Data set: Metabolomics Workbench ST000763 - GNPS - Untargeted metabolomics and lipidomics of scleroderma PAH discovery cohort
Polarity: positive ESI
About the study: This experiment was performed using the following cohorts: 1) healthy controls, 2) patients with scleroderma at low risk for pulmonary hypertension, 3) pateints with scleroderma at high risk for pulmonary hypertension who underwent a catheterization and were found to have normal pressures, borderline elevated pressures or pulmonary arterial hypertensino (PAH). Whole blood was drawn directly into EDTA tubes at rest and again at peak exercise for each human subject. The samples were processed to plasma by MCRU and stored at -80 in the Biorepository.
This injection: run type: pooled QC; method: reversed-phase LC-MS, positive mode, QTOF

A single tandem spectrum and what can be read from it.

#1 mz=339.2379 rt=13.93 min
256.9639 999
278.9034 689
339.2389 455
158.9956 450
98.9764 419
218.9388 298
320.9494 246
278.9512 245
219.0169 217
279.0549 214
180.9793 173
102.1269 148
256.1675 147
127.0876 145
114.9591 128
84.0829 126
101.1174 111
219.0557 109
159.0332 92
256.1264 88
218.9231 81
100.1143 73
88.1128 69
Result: By mass alone: 127.0876 C6H11N2O+, 88.1128 C5H14N+.
